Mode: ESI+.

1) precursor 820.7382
55.0548 23% "C4H7+"
57.0704 70% "C4H9+"
67.0546 54% "C5H7+"
69.0702 47% "C5H9+"
71.0859 41% "C5H11+"
79.0545 12% "C6H7+"
81.0701 76% "C6H9+"
82.0735 7%
83.0857 46% "C6H11+"
85.1013 37% "C6H13+"
86.0966 10%
91.0543 4% "C7H7+"
91.8915 5%
93.0699 20% "C7H9+"
95.0856 100% "C7H11+"
96.0888 8%
97.1013 28% "C7H13+"
107.0856 13% "C8H11+"
109.1012 57% "C8H13+"
111.1169 8% "C8H15+"
121.1012 27% "C9H13+"
123.1169 20% "C9H15+"
135.1168 18% "C10H15+"
137.1326 6% "C10H17+"
146.9819 7%
149.1326 8% "C11H17+"
165.1639 5% "C12H21+"
183.1744 8% "C12H23O+"
184.0734 21% "C9H12O4+•"
263.2374 5% "C18H31O+"
265.2525 8% "C18H33O+"
521.4565 35% "C33H61O4+"
522.4602 18%
523.4711 15% "C33H63O4+"
577.5156 4%
603.5332 5%
Tentative composition C51H98NO6+. (p = 0.78). RT = 6.8 min

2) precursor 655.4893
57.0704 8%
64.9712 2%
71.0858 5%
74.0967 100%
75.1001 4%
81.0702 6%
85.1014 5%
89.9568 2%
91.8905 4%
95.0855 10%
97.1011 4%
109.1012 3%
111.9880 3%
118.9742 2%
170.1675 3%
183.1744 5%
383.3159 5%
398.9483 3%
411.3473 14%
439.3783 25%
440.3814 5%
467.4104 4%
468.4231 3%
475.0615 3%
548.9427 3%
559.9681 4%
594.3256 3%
Candidate ion formulas, none certain: C36H67N2O8+ (score 0.16, explains 70%). Low-mass fragments fit 95.0855 C7H11+, 81.0702 C6H9+, 74.0967 C4H12N+, 71.0858 C5H11+. RT = 6.8 min

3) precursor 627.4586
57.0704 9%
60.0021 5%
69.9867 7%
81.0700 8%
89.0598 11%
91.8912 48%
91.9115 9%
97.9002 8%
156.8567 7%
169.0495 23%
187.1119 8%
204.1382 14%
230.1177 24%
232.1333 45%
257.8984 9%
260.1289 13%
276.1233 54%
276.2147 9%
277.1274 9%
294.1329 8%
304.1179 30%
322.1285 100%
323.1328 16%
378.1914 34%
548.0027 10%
Low-mass fragments fit 169.0495 C8H9O4+, 89.0598 C4H9O2+, 81.0700 C6H9+. RT = 6.8 min

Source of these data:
Sample origin: Homo sapiens
Instrument: Q Exactive
Material: human milk
Keywords: Human milk, Breastmilk
